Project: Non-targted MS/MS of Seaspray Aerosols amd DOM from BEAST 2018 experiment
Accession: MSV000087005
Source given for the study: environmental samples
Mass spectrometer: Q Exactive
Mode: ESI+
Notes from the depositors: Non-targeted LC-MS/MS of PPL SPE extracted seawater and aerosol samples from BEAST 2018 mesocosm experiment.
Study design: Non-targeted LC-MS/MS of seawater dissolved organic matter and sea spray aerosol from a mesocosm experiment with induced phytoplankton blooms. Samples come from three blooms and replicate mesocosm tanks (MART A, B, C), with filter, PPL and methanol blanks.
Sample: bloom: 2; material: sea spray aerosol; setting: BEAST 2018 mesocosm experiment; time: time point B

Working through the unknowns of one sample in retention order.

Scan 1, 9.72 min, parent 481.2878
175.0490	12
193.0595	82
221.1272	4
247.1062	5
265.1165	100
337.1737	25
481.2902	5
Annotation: Tentative composition C25H41N2O7+. Estimated probability 0.69.
Peaks:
  m/z 175.0490 C9H7N2O2+
  m/z 193.0595 C9H9N2O3+
  m/z 221.1272 C12H17N2O2+
  m/z 247.1062 C13H15N2O3+
  m/z 265.1165 C13H17N2O4+
  m/z 337.1737 C17H25N2O5+
  m/z 481.2902 C25H41N2O7+ precursor

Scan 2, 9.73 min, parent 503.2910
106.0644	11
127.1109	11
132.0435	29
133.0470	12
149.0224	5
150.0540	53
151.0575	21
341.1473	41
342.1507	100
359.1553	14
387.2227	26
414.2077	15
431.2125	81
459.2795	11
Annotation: Fragments with one fitting formula: 127.1109 C8H15O+, 106.0644 C7H8N+. Formula: undetermined. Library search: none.

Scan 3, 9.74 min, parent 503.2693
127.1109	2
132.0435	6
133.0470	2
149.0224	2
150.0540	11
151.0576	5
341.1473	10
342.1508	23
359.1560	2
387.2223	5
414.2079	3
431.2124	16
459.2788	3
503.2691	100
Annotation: Neutral losses: CO2 to 459.2788. Fragments with one fitting formula: 127.1109 C8H15O+. Formula: undetermined. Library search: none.

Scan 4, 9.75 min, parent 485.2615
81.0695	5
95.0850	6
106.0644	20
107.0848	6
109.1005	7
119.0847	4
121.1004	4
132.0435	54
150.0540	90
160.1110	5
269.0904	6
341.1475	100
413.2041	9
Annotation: Tentative composition C27H37N2O6+. Estimated probability 0.61.
Peaks:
  m/z 81.0695 C6H9+
  m/z 95.0850 C7H11+
  m/z 106.0644 C7H8N+
  m/z 107.0848 C8H11+
  m/z 109.1005 C8H13+
  m/z 119.0847 C9H11+
  m/z 121.1004 C9H13+
  m/z 132.0435 C8H6NO+
  m/z 150.0540 C8H8NO2+
  m/z 160.1110 C11H14N+
  m/z 269.0904 C15H13N2O3+
  m/z 341.1475 C19H21N2O4+
  m/z 413.2041 C23H29N2O5+ (loss of C4H8O)

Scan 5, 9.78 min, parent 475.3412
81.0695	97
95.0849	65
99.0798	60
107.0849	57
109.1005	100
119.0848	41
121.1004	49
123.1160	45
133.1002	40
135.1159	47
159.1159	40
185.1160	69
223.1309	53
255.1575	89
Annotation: Tentative composition C25H48NO7+. What was isolated is the M+1 isotope of that ion. Estimated probability 0.55.

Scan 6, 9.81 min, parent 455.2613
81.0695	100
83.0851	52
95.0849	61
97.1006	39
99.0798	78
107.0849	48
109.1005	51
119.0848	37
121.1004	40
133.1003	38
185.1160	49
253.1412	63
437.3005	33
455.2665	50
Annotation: Tentative formulas, best first: C24H39O8+ (96% of fragment height). Assuming C24H39O8+: peaks explained: 253.1412 C14H21O4+, 185.1160 C10H17O3+, 133.1003 C10H13+, 121.1004 C9H13+, 119.0848 C9H11+, 109.1005 C8H13+, 107.0849 C8H11+, 99.0798 C6H11O+, 97.1006 C7H13+, 95.0849 C7H11+, 83.0851 C6H11+, 81.0695 C6H9+. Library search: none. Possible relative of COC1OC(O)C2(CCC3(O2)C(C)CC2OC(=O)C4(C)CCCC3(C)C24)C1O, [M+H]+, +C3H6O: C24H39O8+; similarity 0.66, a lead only.

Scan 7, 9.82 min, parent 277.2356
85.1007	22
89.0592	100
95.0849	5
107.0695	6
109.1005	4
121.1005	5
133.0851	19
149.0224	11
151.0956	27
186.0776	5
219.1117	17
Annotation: [M+H]+ of C15H32O4; best candidate, uncertain: 2-[2-(2-nonoxyethoxy)ethoxy]ethanol, CCCCCCCCCOCCOCCOCCO. Estimated probability 0.63.
Peaks:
  m/z 85.1007 C6H13+
  m/z 95.0849 C7H11+
  m/z 107.0695 C4H11O3+
  m/z 109.1005 C8H13+
  m/z 121.1005 C9H13+
  m/z 151.0956 C6H15O4+
Structure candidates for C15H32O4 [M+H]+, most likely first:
  2-[2-(2-nonoxyethoxy)ethoxy]ethanol, CCCCCCCCCOCCOCCOCCO, p=0.63
  other, p=0.37

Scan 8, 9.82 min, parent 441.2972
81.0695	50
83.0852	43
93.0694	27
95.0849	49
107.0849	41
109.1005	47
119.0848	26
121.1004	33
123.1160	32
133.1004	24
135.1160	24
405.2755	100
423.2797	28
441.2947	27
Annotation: Tentative composition C28H41O4+. Estimated probability 0.78.
Peaks:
  m/z 81.0695 C6H9+
  m/z 83.0852 C6H11+
  m/z 93.0694 C7H9+
  m/z 95.0849 C7H11+
  m/z 107.0849 C8H11+
  m/z 109.1005 C8H13+
  m/z 119.0848 C9H11+
  m/z 121.1004 C9H13+
  m/z 123.1160 C9H15+
  m/z 133.1004 C10H13+
  m/z 135.1160 C10H15+
  m/z 405.2755 C28H37O2+ (loss of 2 H2O)
  m/z 441.2947 C28H41O4+ precursor

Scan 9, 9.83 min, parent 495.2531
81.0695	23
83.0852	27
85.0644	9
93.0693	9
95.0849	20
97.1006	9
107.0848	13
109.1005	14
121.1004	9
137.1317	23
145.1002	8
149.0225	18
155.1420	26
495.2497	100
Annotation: Fragments with one fitting formula: 155.1420 C10H19O+, 145.1002 C11H13+, 137.1317 C10H17+, 121.1004 C9H13+, 109.1005 C8H13+, 107.0848 C8H11+, 97.1006 C7H13+, 95.0849 C7H11+, 93.0693 C7H9+, 85.0644 C5H9O+, 83.0852 C6H11+, 81.0695 C6H9+. Tentative formulas, best first: C30H39O4S+ (100% of fragment height); C24H40NaO9+ (100% of fragment height). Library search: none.

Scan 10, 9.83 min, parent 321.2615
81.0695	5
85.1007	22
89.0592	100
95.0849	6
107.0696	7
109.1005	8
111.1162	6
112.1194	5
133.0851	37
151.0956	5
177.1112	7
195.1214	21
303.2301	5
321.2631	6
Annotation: [M+H]+ of C17H36O5; a weak lead is 2-[2-[2-(2-nonoxyethoxy)ethoxy]ethoxy]ethanol, CCCCCCCCCOCCOCCOCCOCCO or something close to it. Likely class: Organooxygen compounds. Estimated probability 0.50.
Peaks:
  m/z 81.0695 C6H9+
  m/z 85.1007 C6H13+
  m/z 95.0849 C7H11+
  m/z 107.0696 C4H11O3+
  m/z 109.1005 C8H13+
  m/z 111.1162 C8H15+
  m/z 151.0956 C6H15O4+
  m/z 195.1214 C8H19O5+
  m/z 321.2631 C17H37O5+ precursor
Structure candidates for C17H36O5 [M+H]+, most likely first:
  2-[2-[2-(2-nonoxyethoxy)ethoxy]ethoxy]ethanol, CCCCCCCCCOCCOCCOCCOCCO, p=0.20
  other, p=0.80

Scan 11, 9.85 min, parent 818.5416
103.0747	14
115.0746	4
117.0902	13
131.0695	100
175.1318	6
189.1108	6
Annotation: Tentative composition C39H80NO16+. Estimated probability 0.65.
Peaks:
  m/z 103.0747 C5H11O2+
  m/z 115.0746 C6H11O2+
  m/z 117.0902 C6H13O2+
  m/z 131.0695 C6H11O3+
  m/z 175.1318 C9H19O3+
  m/z 189.1108 C9H17O4+

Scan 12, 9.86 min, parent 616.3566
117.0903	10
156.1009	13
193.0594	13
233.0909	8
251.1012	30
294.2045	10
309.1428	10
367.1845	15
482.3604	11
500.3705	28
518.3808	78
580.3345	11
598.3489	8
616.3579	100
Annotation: Likely formula C31H54NO9P ([M+H]+, ion C31H55NO9P+). This ion alone may not settle the call. Estimated probability 0.72.
Peaks:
  m/z 117.0903 C6H13O2+
  m/z 156.1009 C8H14NO2+
  m/z 294.2045 C17H28NO3+
  m/z 367.1845 C16H32O7P+
  m/z 518.3808 C31H52NO5+ (loss of H3PO4)
  m/z 580.3345 C31H51NO7P+ (loss of 2 H2O)
  m/z 616.3579 C31H55NO9P+ precursor

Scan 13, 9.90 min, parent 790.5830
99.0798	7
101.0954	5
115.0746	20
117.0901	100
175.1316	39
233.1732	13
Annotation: Likely CC(O)COC(C)COC(C)COC(C)COC(C)COC(C)COC(C)COC(C)COC(C)COC(C)COC(C)COC(C)COC(C)CO (C39H80O14, [M+NH4]+). Estimated probability 0.76.
Peaks:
  m/z 99.0798 C6H11O+
  m/z 101.0954 C6H13O+
  m/z 115.0746 C6H11O2+
  m/z 117.0901 C6H13O2+
  m/z 175.1316 C9H19O3+
  m/z 233.1732 C12H25O4+
Structure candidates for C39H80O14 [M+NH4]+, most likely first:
  CC(O)COC(C)COC(C)COC(C)COC(C)COC(C)COC(C)COC(C)COC(C)COC(C)COC(C)COC(C)COC(C)CO, p=0.76
  other, p=0.24

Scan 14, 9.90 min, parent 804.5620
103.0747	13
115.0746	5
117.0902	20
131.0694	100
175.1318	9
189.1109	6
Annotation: Likely formula C39H78O15 ([M+NH4]+, ion C39H82NO15+). Estimated probability 0.77.
Peaks:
  m/z 103.0747 C5H11O2+
  m/z 115.0746 C6H11O2+
  m/z 117.0902 C6H13O2+
  m/z 131.0694 C6H11O3+
  m/z 175.1318 C9H19O3+
  m/z 189.1109 C9H17O4+
Structure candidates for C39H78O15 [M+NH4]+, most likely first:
  CC(O)COC(C)COC(C)COC(C)COC(C)COC(C)COC(C)COC(C)COC(C)COC(C)COC(C)COC(C)COC(C)C(=O)O (in silico), p=0.07
  CC(O)COC(C)COC(C)COC(C)COC(C)COC(C)COC(C)COC(C)COC(C)COC(C)COC(C)COC(C)COCCC(=O)O, p=0.06
  other, p=0.87

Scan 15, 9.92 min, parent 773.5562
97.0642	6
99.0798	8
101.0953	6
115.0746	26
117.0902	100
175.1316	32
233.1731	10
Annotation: [M+H]+ of C39H80O14; best candidate, uncertain: CC(O)COC(C)COC(C)COC(C)COC(C)COC(C)COC(C)COC(C)COC(C)COC(C)COC(C)COC(C)COC(C)CO. Likely class: Organooxygen compounds. Estimated probability 0.63.
Peaks:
  m/z 97.0642 C6H9O+
  m/z 99.0798 C6H11O+
  m/z 101.0953 C6H13O+
  m/z 115.0746 C6H11O2+
  m/z 117.0902 C6H13O2+
  m/z 175.1316 C9H19O3+
  m/z 233.1731 C12H25O4+
Structure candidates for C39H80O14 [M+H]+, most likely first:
  CC(O)COC(C)COC(C)COC(C)COC(C)COC(C)COC(C)COC(C)COC(C)COC(C)COC(C)COC(C)COC(C)CO, p=0.63
  other, p=0.37

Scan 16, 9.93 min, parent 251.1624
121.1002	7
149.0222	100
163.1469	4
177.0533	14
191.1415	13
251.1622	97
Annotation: Likely formula C15H22O3 ([M+H]+, ion C15H23O3+). Much of the strong signal is not assigned to this ion.

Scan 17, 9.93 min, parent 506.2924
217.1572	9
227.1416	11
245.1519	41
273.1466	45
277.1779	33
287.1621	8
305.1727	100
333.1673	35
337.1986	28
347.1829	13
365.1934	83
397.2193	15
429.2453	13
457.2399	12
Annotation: Tentative composition C24H44NO10+. This ion alone may not settle the call. Much of the strong signal is not assigned to this ion.

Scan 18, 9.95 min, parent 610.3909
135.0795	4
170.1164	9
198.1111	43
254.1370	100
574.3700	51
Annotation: Neutral losses: 2 H2O to 574.3700. Tentative formulas, best first: C33H56NO9+ (100% of fragment height). Assuming C33H56NO9+: fragment formulas: 574.3700 C33H52NO7+, 254.1370 C13H20NO4+, 198.1111 C10H16NO3+, 170.1164 C9H16NO2+, 135.0795 C9H11O+. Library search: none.

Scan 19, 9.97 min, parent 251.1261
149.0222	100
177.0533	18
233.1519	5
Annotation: Likely formula C14H18O4 ([M+H]+, ion C14H19O4+). Estimated probability 0.98.
Peaks:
  m/z 149.0222 C8H5O3+
  m/z 177.0533 C10H9O3+ (loss of C4H10O)
Structure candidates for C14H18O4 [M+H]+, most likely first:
  2-O-butyl 1-O-ethyl benzene-1,2-dicarboxylate, CCCCOC(=O)c1ccccc1C(=O)OCC, p=0.30
  1-O-ethyl 2-O-(2-methylpropyl) benzene-1,2-dicarboxylate, CCOC(=O)c1ccccc1C(=O)OCC(C)C, p=0.04
  other, p=0.66

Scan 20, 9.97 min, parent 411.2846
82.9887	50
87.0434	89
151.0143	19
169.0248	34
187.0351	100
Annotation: Tentative formulas, best first: C20H44O6P+ (97% of fragment height); C25H40NaO3+ (97% of fragment height). Top candidate: [M+H]+ of C20H43O6P. Assuming C20H44O6P+: fragments: 187.0351 C4H12O6P+, 169.0248 C4H10O5P+, 151.0143 C4H8O4P+, 87.0434 C4H7O2+, 82.9887 H4O3P+. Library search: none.

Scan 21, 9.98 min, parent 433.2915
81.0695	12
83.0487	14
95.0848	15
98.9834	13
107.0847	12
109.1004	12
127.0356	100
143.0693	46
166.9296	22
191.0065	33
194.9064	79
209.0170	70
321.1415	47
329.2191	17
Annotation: Fragments with one fitting formula: 143.0693 C7H11O3+, 109.1004 C8H13+, 107.0847 C8H11+, 95.0848 C7H11+, 83.0487 C5H7O+, 81.0695 C6H9+. Formula: undetermined. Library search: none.

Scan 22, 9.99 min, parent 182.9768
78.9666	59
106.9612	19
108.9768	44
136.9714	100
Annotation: [M+H]+ of C4H6O4S2; best candidate, uncertain: 2-(carboxymethyldisulfanyl)acetic acid, O=C(O)CSSCC(=O)O. Likely class: Carboxylic acids and derivatives. Estimated probability 0.56.
Peaks:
  m/z 78.9666 CH3S2+
  m/z 106.9612 C2H3OS2+ (loss of C2H4O3)
  m/z 108.9768 C2H5OS2+ (loss of C2H2O3)
  m/z 136.9714 C3H5O2S2+ (loss of CH2O2)
Structure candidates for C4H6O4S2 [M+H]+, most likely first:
  2-(carboxymethyldisulfanyl)acetic acid, O=C(O)CSSCC(=O)O, p=0.56
  (2-sulfanylacetyl)sulfanyl 2-hydroxyacetate, O=C(CO)OSC(=O)CS, p=0.03
  other, p=0.41

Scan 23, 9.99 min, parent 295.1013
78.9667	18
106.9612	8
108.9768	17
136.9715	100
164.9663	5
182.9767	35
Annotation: Likely formula C12H22O4S2 ([M+H]+, ion C12H23O4S2+). Likely class: Carboxylic acids and derivatives. Estimated probability 0.80.
Peaks:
  m/z 78.9667 CH3S2+
  m/z 106.9612 C2H3OS2+
  m/z 108.9768 C2H5OS2+
  m/z 136.9715 C3H5O2S2+
  m/z 164.9663 C4H5O3S2+
  m/z 182.9767 C4H7O4S2+

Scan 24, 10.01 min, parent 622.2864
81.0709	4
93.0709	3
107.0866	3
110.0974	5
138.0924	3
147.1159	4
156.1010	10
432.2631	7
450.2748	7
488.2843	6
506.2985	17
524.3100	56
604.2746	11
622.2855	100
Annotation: Neutral losses: H2O to 604.2746, H3PO4 to 524.3100. Fragments with one fitting formula: 156.1010 C8H14NO2+, 147.1159 C11H15+. Formula: undetermined. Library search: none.

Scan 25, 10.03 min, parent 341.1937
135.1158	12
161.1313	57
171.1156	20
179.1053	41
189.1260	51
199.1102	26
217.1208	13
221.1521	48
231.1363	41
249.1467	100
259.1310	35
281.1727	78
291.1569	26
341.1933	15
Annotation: Likely formula C18H28O6 ([M+H]+, ion C18H29O6+). Estimated probability 0.87.
Peaks:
  m/z 135.1158 C10H15+
  m/z 161.1313 C12H17+
  m/z 171.1156 C13H15+
  m/z 179.1053 C11H15O2+
  m/z 189.1260 C13H17O+
  m/z 221.1521 C14H21O2+
  m/z 231.1363 C15H19O2+
  m/z 249.1467 C15H21O3+ (loss of C3H8O3)
  m/z 259.1310 C16H19O3+ (loss of C2H10O3)
  m/z 281.1727 C16H25O4+ (loss of C2H4O2)
  m/z 291.1569 C17H23O4+ (loss of CH6O2)
  m/z 341.1933 C18H29O6+ precursor

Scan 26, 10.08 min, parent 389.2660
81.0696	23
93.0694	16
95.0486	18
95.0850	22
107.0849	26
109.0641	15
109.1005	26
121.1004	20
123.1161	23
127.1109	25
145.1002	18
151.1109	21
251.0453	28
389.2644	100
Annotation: Likely formula C24H36O4 ([M+H]+, ion C24H37O4+). Estimated probability 0.71.
Peaks:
  m/z 81.0696 C6H9+
  m/z 93.0694 C7H9+
  m/z 95.0486 C6H7O+
  m/z 95.0850 C7H11+
  m/z 107.0849 C8H11+
  m/z 109.0641 C7H9O+
  m/z 109.1005 C8H13+
  m/z 121.1004 C9H13+
  m/z 123.1161 C9H15+
  m/z 127.1109 C8H15O+
  m/z 145.1002 C11H13+
  m/z 151.1109 C10H15O+
  m/z 389.2644 C24H37O4+ precursor

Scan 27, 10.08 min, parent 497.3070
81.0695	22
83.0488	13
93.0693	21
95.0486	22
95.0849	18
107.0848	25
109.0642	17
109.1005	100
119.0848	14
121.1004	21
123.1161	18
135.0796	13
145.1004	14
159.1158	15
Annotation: Likely formula C27H44O8 ([M+H]+, ion C27H45O8+). Estimated probability 0.83.
Peaks:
  m/z 81.0695 C6H9+
  m/z 83.0488 C5H7O+
  m/z 93.0693 C7H9+
  m/z 95.0486 C6H7O+
  m/z 95.0849 C7H11+
  m/z 107.0848 C8H11+
  m/z 109.0642 C7H9O+
  m/z 109.1005 C8H13+
  m/z 119.0848 C9H11+
  m/z 121.1004 C9H13+
  m/z 123.1161 C9H15+
  m/z 135.0796 C9H11O+
  m/z 145.1004 C11H13+
  m/z 159.1158 C12H15+

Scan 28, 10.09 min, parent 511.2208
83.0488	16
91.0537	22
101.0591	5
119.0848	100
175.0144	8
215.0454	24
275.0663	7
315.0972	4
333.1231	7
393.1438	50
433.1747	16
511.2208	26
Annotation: Tentative composition C29H36O6P+. Estimated probability 0.78.
Peaks:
  m/z 83.0488 C5H7O+
  m/z 91.0537 C7H7+
  m/z 101.0591 C5H9O2+
  m/z 119.0848 C9H11+
  m/z 175.0144 C6H8O4P+
  m/z 215.0454 C9H12O4P+
  m/z 275.0663 C11H16O6P+
  m/z 315.0972 C14H20O6P+
  m/z 333.1231 C18H22O4P+
  m/z 393.1438 C20H26O6P+
  m/z 433.1747 C23H30O6P+ (loss of C6H6)
  m/z 511.2208 C29H36O6P+ precursor
Structure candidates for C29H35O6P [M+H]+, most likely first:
  CC(C)(c1ccccc1)c1ccc(OP2(=O)OCC(CO)(CO)CO2)c(C(C)(C)c2ccccc2)c1 (in silico), p=0.10
  other, p=0.90

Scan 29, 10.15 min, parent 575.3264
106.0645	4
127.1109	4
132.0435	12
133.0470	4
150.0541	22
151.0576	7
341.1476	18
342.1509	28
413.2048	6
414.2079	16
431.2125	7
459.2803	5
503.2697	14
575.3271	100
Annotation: Fragments with one fitting formula: 127.1109 C8H15O+, 106.0645 C7H8N+. Formula: undetermined. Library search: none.
